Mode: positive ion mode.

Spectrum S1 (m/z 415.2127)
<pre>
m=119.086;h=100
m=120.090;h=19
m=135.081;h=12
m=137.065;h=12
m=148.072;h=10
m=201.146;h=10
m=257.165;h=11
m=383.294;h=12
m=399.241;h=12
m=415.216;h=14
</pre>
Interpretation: Best ion formula, uncertain: C24H31O6+. Estimated probability 0.80. tR 321 s.
Peaks:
  119.086: C9H11+
  135.081: C9H11O+
  415.216: precursor

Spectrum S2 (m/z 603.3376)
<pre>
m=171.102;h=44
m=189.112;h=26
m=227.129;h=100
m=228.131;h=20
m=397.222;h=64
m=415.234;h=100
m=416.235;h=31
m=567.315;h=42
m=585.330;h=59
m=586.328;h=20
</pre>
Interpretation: Best ion formula, uncertain: C30H51O12+. tR 323 s.
Peaks:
  171.102: C9H15O3+
  189.112: C9H17O4+
  227.129: C12H19O4+
  397.222: C21H33O7+
  415.234: C21H35O8+ (loss of C9H16O4)
  567.315: C30H47O10+ (loss of 2 H2O)

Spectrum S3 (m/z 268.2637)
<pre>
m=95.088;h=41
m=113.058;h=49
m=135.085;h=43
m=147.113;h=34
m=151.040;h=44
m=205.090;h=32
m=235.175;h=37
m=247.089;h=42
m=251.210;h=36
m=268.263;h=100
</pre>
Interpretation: Best ion formula, uncertain: C17H34NO+. Another ion of the same compound would help confirm this. Some main peaks are unassigned, so the spectrum may be mixed. tR 324 s.

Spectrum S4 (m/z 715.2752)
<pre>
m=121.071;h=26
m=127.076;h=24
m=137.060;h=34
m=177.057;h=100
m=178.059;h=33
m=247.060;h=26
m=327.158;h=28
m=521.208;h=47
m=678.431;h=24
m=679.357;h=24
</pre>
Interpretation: Ion formula C40H43O12+; adduct and structure open. This scan alone may not settle the call. Some main peaks are unassigned, so the spectrum may be mixed. tR 324 s.

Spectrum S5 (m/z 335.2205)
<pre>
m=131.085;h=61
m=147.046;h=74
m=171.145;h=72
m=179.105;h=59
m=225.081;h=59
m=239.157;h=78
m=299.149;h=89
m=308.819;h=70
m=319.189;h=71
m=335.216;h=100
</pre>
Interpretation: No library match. No confident formula. Low-mass fragments fit 131.085 C10H11+. tR 328 s.

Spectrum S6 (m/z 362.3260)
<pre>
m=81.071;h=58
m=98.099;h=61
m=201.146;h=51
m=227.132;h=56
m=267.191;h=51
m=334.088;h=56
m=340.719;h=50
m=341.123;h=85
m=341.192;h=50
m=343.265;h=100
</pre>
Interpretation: Best ion formula, uncertain: C20H44NO4+. This scan alone may not settle the call. Some main peaks are unassigned, so the spectrum may be mixed. tR 335 s.

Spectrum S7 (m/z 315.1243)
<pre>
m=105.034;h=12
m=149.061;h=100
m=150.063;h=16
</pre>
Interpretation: Ion formula C18H19O5+; adduct and structure open. This scan alone may not settle the call. tR 337 s.

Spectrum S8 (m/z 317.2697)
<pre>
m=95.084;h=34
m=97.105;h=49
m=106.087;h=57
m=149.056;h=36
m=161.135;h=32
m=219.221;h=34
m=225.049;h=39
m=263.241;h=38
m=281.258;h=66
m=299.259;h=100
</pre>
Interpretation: Best ion formula, uncertain: C18H37O4+. Some main peaks are unassigned, so the spectrum may be mixed. tR 340 s.

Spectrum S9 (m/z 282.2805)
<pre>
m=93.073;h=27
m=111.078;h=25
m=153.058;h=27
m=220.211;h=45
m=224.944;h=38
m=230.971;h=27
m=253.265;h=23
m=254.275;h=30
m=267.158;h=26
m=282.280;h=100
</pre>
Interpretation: Ion formula C18H36NO+; adduct and structure open. This scan alone may not settle the call. Some main peaks are unassigned, so the spectrum may be mixed. tR 341 s.

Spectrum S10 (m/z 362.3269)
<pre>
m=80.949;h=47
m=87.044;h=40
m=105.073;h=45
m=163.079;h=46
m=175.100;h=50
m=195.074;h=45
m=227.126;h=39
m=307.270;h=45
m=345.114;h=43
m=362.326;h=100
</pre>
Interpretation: Best ion formula, uncertain: C20H44NO4+. Some main peaks are unassigned, so the spectrum may be mixed. tR 343 s.

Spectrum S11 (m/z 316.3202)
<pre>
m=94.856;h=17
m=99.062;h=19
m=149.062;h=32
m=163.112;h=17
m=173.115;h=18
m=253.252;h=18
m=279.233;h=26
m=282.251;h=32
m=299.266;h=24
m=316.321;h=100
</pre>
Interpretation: Best ion formula, uncertain: C19H42NO2+. This scan alone may not settle the call. Some main peaks are unassigned, so the spectrum may be mixed. tR 346 s.

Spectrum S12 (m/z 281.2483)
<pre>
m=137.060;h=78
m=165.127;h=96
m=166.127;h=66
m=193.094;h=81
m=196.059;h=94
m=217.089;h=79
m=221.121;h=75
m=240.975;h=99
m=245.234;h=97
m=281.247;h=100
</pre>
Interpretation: Best ion formula, uncertain: C18H33O2+. This scan alone may not settle the call. Some main peaks are unassigned, so the spectrum may be mixed. tR 348 s.

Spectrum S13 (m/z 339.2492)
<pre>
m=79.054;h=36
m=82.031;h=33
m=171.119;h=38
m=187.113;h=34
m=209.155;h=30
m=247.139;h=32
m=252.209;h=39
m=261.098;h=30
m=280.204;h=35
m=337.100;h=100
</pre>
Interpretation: Best ion formula, uncertain: C18H36NaO4+. Another ion of the same compound would help confirm this. Some main peaks are unassigned, so the spectrum may be mixed. tR 349 s.

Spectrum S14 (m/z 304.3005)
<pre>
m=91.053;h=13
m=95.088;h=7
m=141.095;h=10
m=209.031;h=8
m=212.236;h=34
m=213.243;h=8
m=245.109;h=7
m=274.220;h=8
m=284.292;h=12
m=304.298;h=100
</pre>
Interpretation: Ion formula C21H38N+; adduct and structure open. tR 353 s.

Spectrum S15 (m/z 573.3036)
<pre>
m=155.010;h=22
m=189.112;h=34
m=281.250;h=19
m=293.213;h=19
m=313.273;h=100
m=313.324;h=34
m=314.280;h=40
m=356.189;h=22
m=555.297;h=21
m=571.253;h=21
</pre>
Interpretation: Tentatively the lipid LPI 16:0 (C25H49O12P, [M+H]+). tR 356 s.

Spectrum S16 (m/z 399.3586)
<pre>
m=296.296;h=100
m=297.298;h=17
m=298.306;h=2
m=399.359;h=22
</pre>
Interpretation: Best ion formula, uncertain: C23H47N2O3+. This scan alone may not settle the call. tR 358 s.

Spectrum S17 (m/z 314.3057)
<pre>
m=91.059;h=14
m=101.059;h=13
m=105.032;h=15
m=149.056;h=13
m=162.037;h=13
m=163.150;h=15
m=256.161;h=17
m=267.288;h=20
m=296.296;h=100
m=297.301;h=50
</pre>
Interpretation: Ion formula C19H40NO2+; adduct and structure open. tR 359 s.

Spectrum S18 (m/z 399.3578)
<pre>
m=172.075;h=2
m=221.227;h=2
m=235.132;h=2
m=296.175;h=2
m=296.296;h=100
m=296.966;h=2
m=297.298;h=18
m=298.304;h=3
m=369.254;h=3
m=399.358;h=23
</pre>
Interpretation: Likely pendecamaine, CCCCCCCCCCCCCCCC(=O)NCCC[N+](C)(C)CC(=O)[O-] or a close isomer (C23H46N2O3, [M+H]+). Likely class: Carboxylic acids and derivatives. Estimated probability 0.78. tR 361 s.
Ranked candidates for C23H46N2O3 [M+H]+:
  0.78 pendecamaine, CCCCCCCCCCCCCCCC(=O)NCCC[N+](C)(C)CC(=O)[O-]
  0.22 none of these
Peaks:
  296.296: C19H38NO+ (loss of C4H9NO2)
  399.358: precursor

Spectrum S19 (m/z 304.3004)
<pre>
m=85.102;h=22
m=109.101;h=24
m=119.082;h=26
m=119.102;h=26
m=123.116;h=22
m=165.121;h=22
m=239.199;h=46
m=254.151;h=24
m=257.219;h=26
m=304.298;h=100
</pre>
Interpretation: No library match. No confident formula. Low-mass fragments fit 123.116 C9H15+, 109.101 C8H13+. tR 363 s.

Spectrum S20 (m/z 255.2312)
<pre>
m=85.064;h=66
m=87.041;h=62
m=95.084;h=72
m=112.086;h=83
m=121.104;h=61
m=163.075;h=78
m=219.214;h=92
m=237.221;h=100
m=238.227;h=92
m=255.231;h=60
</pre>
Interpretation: Best ion formula, uncertain: C16H31O2+. Some main peaks are unassigned, so the spectrum may be mixed. tR 364 s.

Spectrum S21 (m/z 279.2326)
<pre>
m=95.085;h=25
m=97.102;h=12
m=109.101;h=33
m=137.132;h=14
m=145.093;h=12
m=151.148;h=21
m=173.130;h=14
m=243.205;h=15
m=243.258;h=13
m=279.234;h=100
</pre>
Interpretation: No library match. Formula candidates: C18H31O2+, score 0.67. Assuming C18H31O2+: fragment formulas: 151.148 C11H19+, 137.132 C10H17+, 109.101 C8H13+, 95.085 C7H11+. tR 367 s.

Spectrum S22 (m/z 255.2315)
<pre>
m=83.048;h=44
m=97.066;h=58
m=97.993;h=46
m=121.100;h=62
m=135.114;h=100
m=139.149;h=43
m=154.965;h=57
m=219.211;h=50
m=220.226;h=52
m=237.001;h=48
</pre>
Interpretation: Best ion formula, uncertain: C16H31O2+. Some main peaks are unassigned, so the spectrum may be mixed. tR 367 s.

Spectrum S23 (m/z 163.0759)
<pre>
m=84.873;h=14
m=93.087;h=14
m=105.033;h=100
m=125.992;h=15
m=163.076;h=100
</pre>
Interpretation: C10H11O2+; most likely C10H10O2 as [M+H]+. No structure assigned. Estimated probability 0.71. tR 369 s.
Ranked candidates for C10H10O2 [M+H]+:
  0.18 1-hexa-1,3,5-triynoxybutan-2-ol, C#CC#CC#COCC(O)CC
  0.13 Allyl benzoate, C=CCOC(=O)c1ccccc1
  0.09 Benzoylacetone, CC(=O)CC(=O)c1ccccc1
  0.60 none of these
Peaks:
  105.033: C7H5O+ (loss of C3H6O)
  163.076: precursor

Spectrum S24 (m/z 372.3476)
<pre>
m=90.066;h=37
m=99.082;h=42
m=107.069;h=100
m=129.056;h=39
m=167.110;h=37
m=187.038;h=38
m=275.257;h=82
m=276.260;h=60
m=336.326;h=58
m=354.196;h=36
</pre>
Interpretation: Best ion formula, uncertain: C22H46NO3+. Some main peaks are unassigned, so the spectrum may be mixed. tR 370 s.

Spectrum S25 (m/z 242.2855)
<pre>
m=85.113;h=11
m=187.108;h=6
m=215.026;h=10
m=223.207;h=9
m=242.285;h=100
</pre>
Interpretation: Best ion formula, uncertain: C16H36N+. This scan alone may not settle the call. tR 372 s.

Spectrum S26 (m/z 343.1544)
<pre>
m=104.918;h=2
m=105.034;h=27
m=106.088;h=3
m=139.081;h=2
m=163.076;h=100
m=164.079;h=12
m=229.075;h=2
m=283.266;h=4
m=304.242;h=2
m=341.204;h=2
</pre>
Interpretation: Tentatively Di(propylene glycol) dibenzoate, CC(COCC(C)OC(=O)c1ccccc1)OC(=O)c1ccccc1 or a related isomer (C20H22O5, [M+H]+). This scan alone may not settle the call. Estimated probability 0.69. tR 377 s.
Ranked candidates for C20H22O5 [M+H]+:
  0.39 Di(propylene glycol) dibenzoate, CC(COCC(C)OC(=O)c1ccccc1)OC(=O)c1ccccc1
  0.06 2-(2-benzoyloxypropoxy)propyl benzoate, CC(COC(=O)c1ccccc1)OCC(C)OC(=O)c1ccccc1
  0.05 3-(3-benzoyloxypropoxy)propyl benzoate, O=C(OCCCOCCCOC(=O)c1ccccc1)c1ccccc1
  0.50 none of these
Peaks:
  105.034: C7H5O+
  163.076: C10H11O2+ (loss of C10H12O3)

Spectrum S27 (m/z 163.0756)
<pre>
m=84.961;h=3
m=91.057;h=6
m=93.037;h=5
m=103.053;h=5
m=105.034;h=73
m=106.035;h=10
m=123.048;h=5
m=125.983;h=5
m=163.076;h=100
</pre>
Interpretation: Ion formula C10H11O2+; adduct and structure open. This scan alone may not settle the call. Estimated probability 0.98. tR 377 s.
Ranked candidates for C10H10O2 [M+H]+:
  0.37 Benzoylacetone, CC(=O)CC(=O)c1ccccc1
  0.16 Allyl benzoate, C=CCOC(=O)c1ccccc1
  0.47 none of these
Peaks:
  105.034: C7H5O+ (loss of C3H6O)
  163.076: precursor

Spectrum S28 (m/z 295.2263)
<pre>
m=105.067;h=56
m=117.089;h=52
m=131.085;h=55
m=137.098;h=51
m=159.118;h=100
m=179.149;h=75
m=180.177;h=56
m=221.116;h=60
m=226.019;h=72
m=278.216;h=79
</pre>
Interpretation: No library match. No confident formula. tR 377 s.

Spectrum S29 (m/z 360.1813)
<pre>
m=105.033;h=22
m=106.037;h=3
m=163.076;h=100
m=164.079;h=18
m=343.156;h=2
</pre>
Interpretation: [M+NH4]+ of C20H22O5; best candidate, uncertain: Di(propylene glycol) dibenzoate, CC(COCC(C)OC(=O)c1ccccc1)OC(=O)c1ccccc1. Likely class: Benzene and substituted derivatives. This scan alone may not settle the call. Estimated probability 0.56. tR 378 s.
Ranked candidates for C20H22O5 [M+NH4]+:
  0.56 Di(propylene glycol) dibenzoate, CC(COCC(C)OC(=O)c1ccccc1)OC(=O)c1ccccc1
  0.10 2-(2-benzoyloxypropoxy)propyl benzoate, CC(COC(=O)c1ccccc1)OCC(C)OC(=O)c1ccccc1
  0.05 2-(1-benzoyloxypropan-2-yloxy)propyl benzoate, CC(COC(=O)c1ccccc1)OC(C)COC(=O)c1ccccc1
  0.04 3-(3-benzoyloxypropoxy)propyl benzoate, O=C(OCCCOCCCOC(=O)c1ccccc1)c1ccccc1
  0.25 none of these
Peaks:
  105.033: C7H5O+
  163.076: C10H11O2+ (loss of C10H15NO3)

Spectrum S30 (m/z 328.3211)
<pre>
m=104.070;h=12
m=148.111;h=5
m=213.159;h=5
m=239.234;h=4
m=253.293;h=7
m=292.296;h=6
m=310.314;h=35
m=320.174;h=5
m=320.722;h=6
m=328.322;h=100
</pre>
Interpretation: Ion formula C20H42NO2+; adduct and structure open. tR 378 s.

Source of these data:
Source: Homo sapiens
Acquired on: maXis
Extract: ethanol-water (1:1)
Method: C18 reverse phase, ESI positive, maXis
Material: skin swab
Clinical group: healthy
Dataset: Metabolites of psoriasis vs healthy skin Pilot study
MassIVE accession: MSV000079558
